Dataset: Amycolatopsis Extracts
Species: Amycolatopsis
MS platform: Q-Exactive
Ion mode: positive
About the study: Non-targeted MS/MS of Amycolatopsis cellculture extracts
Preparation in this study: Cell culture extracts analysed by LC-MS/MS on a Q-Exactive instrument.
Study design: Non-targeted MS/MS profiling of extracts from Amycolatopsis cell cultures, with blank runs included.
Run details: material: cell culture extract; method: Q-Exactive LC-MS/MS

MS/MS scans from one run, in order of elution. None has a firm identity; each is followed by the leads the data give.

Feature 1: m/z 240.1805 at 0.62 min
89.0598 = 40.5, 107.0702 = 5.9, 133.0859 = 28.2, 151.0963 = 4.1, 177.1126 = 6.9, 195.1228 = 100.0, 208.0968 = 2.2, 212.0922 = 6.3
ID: Likely 3,6,9,12-Tetraoxatetradecan-1-ol, CCOCCOCCOCCOCCO (C10H22O5, [M+NH4]+). Likely class: Organooxygen compounds. (p = 0.73).
Peaks:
- 89.0598 C4H9O2+ loss of C6H17NO3
- 107.0702 C4H11O3+ (*OCCOCCO)
- 151.0963 C6H15O4+ (*OCCOCCOCCO)
- 177.1126 C8H17O4+ loss of C2H9NO
- 195.1228 C8H19O5+ loss of C2H7N
Candidates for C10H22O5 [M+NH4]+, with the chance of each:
- 3,6,9,12-Tetraoxatetradecan-1-ol, CCOCCOCCOCCOCCO, p=0.73
- none of these, p=0.27

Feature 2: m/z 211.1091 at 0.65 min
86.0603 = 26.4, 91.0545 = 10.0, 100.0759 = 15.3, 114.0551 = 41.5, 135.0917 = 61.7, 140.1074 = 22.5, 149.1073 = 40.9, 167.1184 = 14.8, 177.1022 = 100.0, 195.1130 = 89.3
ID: Losses from the precursor: CO2 to 167.1184. Small ions: 167.1184 C9H15N2O+, 149.1073 C9H13N2+, 140.1074 C8H14NO+, 135.0917 C8H11N2+, 114.0551 C5H8NO2+, 91.0545 C7H7+, 86.0603 C4H8NO+. No confident formula. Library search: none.

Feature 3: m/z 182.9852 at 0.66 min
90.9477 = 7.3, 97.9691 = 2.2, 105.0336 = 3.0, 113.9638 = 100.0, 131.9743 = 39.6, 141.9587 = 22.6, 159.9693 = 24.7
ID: Reads as inorganic or metal-containing ion. (p = 0.80)

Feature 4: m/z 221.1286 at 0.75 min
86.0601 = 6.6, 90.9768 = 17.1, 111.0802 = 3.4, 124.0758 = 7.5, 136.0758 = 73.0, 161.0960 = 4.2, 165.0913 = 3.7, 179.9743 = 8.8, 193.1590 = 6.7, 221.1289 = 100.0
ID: C12H17N2O2+; most likely C12H16N2O2 as [M+H]+. No structure assigned. (p = 0.83).
Peaks:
- 86.0601 C4H8NO+ loss of C8H9NO
- 111.0802 C7H11O+ loss of C5H6N2O
- 124.0758 C7H10NO+ loss of C5H7NO
- 136.0758 C8H10NO+ loss of C4H7NO
- 161.0960 C11H13O+ loss of CH4N2O
- 165.0913 C10H13O2+ loss of C2H4N2
- 221.1289 precursor

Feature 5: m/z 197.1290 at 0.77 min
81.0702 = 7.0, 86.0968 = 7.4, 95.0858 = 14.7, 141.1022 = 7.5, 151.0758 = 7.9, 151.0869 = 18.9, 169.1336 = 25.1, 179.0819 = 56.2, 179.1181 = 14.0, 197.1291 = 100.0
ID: Best ion formula, uncertain: C10H17N2O2+. (p = 0.77).
Peaks:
- 81.0702 C6H9+ loss of C4H8N2O2
- 86.0968 C5H12N+ loss of C5H5NO2
- 95.0858 C7H11+ loss of C3H6N2O2
- 141.1022 C7H13N2O+ loss of C3H4O
- 151.0758 C9H11O2+ loss of CH6N2
- 151.0869 C8H11N2O+ loss of C2H6O
- 169.1336 C9H17N2O+ loss of CO
- 179.1181 C10H15N2O+ loss of H2O
- 197.1291 precursor

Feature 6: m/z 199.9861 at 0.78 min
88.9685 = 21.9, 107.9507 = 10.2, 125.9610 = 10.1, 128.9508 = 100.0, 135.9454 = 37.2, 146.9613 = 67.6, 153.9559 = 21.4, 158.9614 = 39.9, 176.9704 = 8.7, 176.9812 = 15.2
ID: Reads as inorganic or metal-containing ion. (p = 0.80)

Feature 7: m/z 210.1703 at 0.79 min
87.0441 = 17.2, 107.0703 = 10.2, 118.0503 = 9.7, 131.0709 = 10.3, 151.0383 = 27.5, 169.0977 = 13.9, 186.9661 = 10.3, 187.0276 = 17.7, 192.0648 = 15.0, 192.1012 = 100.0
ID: Small ions: 107.0703 C4H11O3+. No confident formula. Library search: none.

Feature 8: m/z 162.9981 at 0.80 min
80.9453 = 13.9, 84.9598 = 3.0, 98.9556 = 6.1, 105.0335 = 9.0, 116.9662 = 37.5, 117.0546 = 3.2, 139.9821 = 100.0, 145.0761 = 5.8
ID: Reads as inorganic or metal-containing ion. (p = 0.80)

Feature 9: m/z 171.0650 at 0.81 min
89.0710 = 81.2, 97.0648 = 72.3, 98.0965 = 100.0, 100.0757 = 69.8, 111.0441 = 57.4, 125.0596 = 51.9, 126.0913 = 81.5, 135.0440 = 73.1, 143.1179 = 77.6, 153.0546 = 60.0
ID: C8H11O4+; most likely C8H10O4 as [M+H]+. No structure assigned. (p = 0.78).
Peaks:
- 97.0648 C6H9O+ loss of C2H2O3
- 111.0441 C6H7O2+ loss of C2H4O2
- 125.0596 C7H9O2+ loss of CH2O2
- 135.0440 C8H7O2+ loss of 2 H2O
- 153.0546 C8H9O3+ loss of H2O
Candidates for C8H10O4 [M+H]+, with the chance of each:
- 3,4-dihydroxyphenylglycol, OCC(O)c1ccc(O)c(O)c1, p=0.25
- none of these, p=0.75

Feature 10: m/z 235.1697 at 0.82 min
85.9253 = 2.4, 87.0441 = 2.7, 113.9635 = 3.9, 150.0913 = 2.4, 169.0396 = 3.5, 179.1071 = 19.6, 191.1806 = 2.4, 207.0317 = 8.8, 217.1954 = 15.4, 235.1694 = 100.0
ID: Best ion formula, uncertain: C15H23O2+.

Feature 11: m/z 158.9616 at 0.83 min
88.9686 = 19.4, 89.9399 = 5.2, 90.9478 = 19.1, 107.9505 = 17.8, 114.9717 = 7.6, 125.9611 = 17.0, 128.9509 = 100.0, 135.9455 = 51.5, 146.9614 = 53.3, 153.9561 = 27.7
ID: Reads as inorganic or metal-containing ion. (p = 0.80)

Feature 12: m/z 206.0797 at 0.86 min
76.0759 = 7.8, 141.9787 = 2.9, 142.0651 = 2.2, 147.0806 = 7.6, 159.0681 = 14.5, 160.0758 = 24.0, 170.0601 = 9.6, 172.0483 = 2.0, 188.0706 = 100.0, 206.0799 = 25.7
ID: C11H12NO3+; most likely C11H11NO3 as [M+H]+. No structure assigned. (p = 0.83).
Peaks:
- 147.0806 C10H11O+ loss of CHNO2
- 159.0681 C10H9NO+•
- 160.0758 C10H10NO+ loss of CH2O2
- 170.0601 C11H8NO+ loss of 2 H2O
- 188.0706 C11H10NO2+ loss of H2O
- 206.0799 precursor
Candidates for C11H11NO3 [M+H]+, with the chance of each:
- Indolelactic acid, O=C(O)C(O)Cc1c[nH]c2ccccc12, p=0.21
- none of these, p=0.79

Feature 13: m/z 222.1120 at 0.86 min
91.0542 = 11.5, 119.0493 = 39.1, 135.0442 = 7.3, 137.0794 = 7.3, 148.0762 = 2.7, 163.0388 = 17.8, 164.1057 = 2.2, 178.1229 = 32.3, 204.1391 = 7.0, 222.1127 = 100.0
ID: C12H16NO3+; most likely C12H15NO3 as [M+H]+. No structure assigned. (p = 0.82).
Peaks:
- 91.0542 C7H7+ loss of C5H9NO3
- 119.0493 C8H7O+ loss of C4H9NO2
- 135.0442 C8H7O2+ loss of C4H9NO
- 148.0762 C9H10NO+ loss of C3H6O2
- 163.0388 C9H7O3+ loss of C3H9N
- 178.1229 C11H16NO+ loss of CO2
- 222.1127 precursor

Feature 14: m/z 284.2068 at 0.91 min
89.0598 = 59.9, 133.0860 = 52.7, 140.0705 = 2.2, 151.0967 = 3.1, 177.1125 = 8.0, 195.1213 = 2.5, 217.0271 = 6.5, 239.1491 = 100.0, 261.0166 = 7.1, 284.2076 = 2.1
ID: Tentatively 3,6,9,12,15-Pentaoxaheptadecan-1-ol, CCOCCOCCOCCOCCOCCO (C12H26O6, [M+NH4]+). (p = 0.54).
Peaks:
- 89.0598 C4H9O2+ loss of C8H21NO4
- 133.0860 C6H13O3+ loss of C6H17NO3
- 239.1491 C10H23O6+ loss of C2H7N
- 284.2076 precursor
Candidates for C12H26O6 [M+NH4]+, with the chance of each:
- 3,6,9,12,15-Pentaoxaheptadecan-1-ol, CCOCCOCCOCCOCCOCCO, p=0.54
- none of these, p=0.46

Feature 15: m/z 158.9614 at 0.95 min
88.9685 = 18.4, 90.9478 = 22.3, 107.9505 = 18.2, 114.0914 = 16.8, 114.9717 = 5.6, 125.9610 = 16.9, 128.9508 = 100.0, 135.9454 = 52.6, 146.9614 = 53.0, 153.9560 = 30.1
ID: Reads as inorganic or metal-containing ion. (p = 0.80)

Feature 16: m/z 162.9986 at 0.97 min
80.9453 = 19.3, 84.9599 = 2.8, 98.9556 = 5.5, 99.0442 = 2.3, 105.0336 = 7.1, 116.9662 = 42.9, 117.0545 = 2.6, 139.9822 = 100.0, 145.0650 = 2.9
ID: Reads as inorganic or metal-containing ion. (p = 0.80)

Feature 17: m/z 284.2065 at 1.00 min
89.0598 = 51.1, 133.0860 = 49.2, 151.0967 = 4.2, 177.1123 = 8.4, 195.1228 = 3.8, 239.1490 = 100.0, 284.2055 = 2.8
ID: Tentatively 3,6,9,12,15-Pentaoxaheptadecan-1-ol, CCOCCOCCOCCOCCOCCO (C12H26O6, [M+NH4]+). (p = 0.55).
Peaks:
- 89.0598 C4H9O2+ loss of C8H21NO4
- 133.0860 C6H13O3+ loss of C6H17NO3
- 151.0967 C6H15O4+ loss of C6H15NO2
- 239.1490 C10H23O6+ loss of C2H7N
- 284.2055 precursor
Candidates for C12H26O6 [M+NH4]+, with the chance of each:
- 3,6,9,12,15-Pentaoxaheptadecan-1-ol, CCOCCOCCOCCOCCOCCO, p=0.55
- none of these, p=0.45

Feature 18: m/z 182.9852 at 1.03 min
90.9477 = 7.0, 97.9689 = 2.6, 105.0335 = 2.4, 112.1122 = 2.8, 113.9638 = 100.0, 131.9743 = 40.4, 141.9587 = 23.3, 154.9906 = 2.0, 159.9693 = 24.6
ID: Reads as inorganic or metal-containing ion. (p = 0.80)

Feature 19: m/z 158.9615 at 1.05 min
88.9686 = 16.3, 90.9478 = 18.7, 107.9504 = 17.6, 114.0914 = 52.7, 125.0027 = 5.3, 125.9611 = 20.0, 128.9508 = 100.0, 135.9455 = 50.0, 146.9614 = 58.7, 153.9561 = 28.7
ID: Reads as inorganic or metal-containing ion. (p = 0.80)

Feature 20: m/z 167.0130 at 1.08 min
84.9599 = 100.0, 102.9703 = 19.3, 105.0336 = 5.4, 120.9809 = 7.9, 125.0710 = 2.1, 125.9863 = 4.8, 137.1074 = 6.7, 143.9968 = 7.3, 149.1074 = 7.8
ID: Likely calcium adduct ion: CaC5H7N2O2+. (p = 0.89)

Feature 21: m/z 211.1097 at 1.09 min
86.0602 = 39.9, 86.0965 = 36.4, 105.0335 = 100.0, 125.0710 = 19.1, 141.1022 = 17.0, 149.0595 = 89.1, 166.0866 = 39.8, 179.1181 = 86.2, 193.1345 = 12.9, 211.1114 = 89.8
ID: Small ions: 86.0965 C5H12N+, 86.0602 C4H8NO+. Commonly read as 86.0965 (leucine or isoleucine immonium), though other structures fit. No confident formula. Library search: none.

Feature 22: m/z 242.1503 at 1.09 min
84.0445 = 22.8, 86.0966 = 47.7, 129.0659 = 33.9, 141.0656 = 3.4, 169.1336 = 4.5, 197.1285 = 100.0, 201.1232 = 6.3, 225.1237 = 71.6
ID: [M+H]+ of C11H19N3O3; a weak lead is CC(C)CC1NC(=O)C(CCC(N)=O)NC1=O or something close to it. Likely class: Carboxylic acids and derivatives. (p = 0.64).
Peaks:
- 84.0445 C4H6NO+ loss of C7H14N2O2
- 86.0966 C5H12N+ loss of C6H8N2O3
- 129.0659 C5H9N2O2+ loss of C6H11NO
- 169.1336 C9H17N2O+ loss of C2H3NO2
- 197.1285 C10H17N2O2+ loss of CH3NO
- 201.1232 C9H17N2O3+ loss of C2H3N
- 225.1237 C11H17N2O3+ loss of NH3
Candidates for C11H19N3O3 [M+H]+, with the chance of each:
- CC(C)CC1NC(=O)C(CCC(N)=O)NC1=O, p=0.64
- 3-(5-butan-2-yl-3,6-dioxopiperazin-2-yl)propanamide, CCC(C)C1NC(=O)C(CCC(N)=O)NC1=O (in silico), p=0.03
- none of these, p=0.33

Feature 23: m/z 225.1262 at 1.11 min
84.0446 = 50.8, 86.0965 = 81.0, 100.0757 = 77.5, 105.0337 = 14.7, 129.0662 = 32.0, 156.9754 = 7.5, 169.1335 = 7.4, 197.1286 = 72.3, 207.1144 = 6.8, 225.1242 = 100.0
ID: Small ions: 86.0965 C5H12N+. Commonly read as 86.0965 (leucine or isoleucine immonium), though other structures fit. No confident formula. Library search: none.

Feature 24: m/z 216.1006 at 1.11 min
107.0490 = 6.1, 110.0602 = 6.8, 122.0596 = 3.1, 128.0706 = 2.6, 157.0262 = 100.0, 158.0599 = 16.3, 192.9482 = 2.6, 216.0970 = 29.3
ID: Best ion formula, uncertain: C13H14NO2+. The call may need more than this one scan. Some main peaks are unassigned, so the spectrum may be mixed.

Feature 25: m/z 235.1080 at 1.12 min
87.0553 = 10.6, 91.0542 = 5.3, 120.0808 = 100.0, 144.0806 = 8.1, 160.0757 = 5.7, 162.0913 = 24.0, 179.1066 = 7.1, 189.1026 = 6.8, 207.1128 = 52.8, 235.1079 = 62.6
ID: [M+H]+ of C12H14N2O3; a weak lead is CYCLO(-PHE-SER), O=C1NC(Cc2ccccc2)C(=O)NC1CO or something close to it. (p = 0.62).
Peaks:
- 87.0553 C3H7N2O+ loss of C9H8O2
- 91.0542 C7H7+ loss of C5H8N2O3
- 120.0808 C8H10N+ loss of C4H5NO3
- 144.0806 C10H10N+ loss of C2H5NO3
- 160.0757 C10H10NO+ loss of C2H5NO2
- 162.0913 C10H12NO+ loss of C2H3NO2
- 179.1066 C11H15O2+ loss of CN2O
- 189.1026 C11H13N2O+ loss of CH2O2
- 207.1128 C11H15N2O2+ loss of CO
- 235.1079 precursor
Candidates, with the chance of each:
- CYCLO(-PHE-SER), O=C1NC(Cc2ccccc2)C(=O)NC1CO as [M+H]+, p=0.62
- Ser-phe, NC(CO)C(=O)NC(Cc1ccccc1)C(=O)O as [M+H-H2O]+, p=0.06
- none of these, p=0.32

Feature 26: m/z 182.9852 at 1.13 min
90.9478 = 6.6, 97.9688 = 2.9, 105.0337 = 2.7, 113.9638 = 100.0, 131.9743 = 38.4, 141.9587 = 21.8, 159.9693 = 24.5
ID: Reads as inorganic or metal-containing ion. (p = 0.80)

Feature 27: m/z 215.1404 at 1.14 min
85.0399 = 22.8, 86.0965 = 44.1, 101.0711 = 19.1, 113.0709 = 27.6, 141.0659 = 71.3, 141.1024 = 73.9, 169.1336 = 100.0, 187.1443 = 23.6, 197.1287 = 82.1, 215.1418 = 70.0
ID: Losses from the precursor: H2O to 197.1287, CO to 187.1443. Formula candidates: C10H19N2O3+, score 0.84. Top candidate: [M+H]+ of C10H18N2O3. Under C10H19N2O3+: fragments: 197.1287 C10H17N2O2+, 187.1443 C9H19N2O2+, 169.1336 C9H17N2O+, 141.1024 C7H13N2O+, 141.0659 C6H9N2O2+, 113.0709 C5H9N2O+, 101.0711 C4H9N2O+, 86.0965 C5H12N+, 85.0399 C3H5N2O+. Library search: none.

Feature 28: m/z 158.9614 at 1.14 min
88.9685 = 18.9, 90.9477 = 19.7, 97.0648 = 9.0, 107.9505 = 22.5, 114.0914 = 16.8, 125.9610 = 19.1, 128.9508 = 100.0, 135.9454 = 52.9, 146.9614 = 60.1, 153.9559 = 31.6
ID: Reads as inorganic or metal-containing ion. (p = 0.80)

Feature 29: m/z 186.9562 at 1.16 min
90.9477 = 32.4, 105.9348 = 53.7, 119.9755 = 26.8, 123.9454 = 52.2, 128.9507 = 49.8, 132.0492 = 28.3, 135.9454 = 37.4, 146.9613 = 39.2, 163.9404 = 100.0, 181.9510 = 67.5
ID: Reads as inorganic or metal-containing ion. (p = 0.80)

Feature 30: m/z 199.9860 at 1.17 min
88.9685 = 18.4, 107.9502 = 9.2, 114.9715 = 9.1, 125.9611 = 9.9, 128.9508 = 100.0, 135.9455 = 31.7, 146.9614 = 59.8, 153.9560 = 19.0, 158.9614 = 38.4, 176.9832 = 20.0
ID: Reads as inorganic or metal-containing ion. (p = 0.80)

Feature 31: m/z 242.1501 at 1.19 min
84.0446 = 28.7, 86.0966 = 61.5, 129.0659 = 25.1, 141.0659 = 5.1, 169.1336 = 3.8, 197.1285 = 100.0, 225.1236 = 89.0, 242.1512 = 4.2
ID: [M+H]+ of C11H19N3O3; a weak lead is CC(C)CC1NC(=O)C(CCC(N)=O)NC1=O or something close to it. Likely class: Carboxylic acids and derivatives. (p = 0.64).
Peaks:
- 84.0446 C4H6NO+ loss of C7H14N2O2
- 86.0966 C5H12N+ loss of C6H8N2O3
- 129.0659 C5H9N2O2+ loss of C6H11NO
- 141.0659 C6H9N2O2+ loss of C5H11NO
- 197.1285 C10H17N2O2+ loss of CH3NO
- 225.1236 C11H17N2O3+ loss of NH3
- 242.1512 precursor
Candidates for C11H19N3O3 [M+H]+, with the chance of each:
- CC(C)CC1NC(=O)C(CCC(N)=O)NC1=O, p=0.64
- 3-(5-butan-2-yl-3,6-dioxopiperazin-2-yl)propanamide, CCC(C)C1NC(=O)C(CCC(N)=O)NC1=O (in silico), p=0.03
- none of these, p=0.33

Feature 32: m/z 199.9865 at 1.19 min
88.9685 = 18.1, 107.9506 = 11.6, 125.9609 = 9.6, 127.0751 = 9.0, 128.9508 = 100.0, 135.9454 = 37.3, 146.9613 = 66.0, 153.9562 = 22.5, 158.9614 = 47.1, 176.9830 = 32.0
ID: Reads as inorganic or metal-containing ion. (p = 0.80)

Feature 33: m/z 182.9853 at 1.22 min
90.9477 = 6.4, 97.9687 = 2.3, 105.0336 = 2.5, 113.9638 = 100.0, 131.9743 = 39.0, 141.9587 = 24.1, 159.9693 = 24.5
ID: Reads as inorganic or metal-containing ion. (p = 0.80)

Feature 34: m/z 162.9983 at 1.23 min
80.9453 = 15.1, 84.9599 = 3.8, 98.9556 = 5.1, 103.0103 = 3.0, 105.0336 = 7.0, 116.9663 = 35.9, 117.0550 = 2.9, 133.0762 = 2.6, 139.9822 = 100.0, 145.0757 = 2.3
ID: Reads as inorganic or metal-containing ion. (p = 0.80)
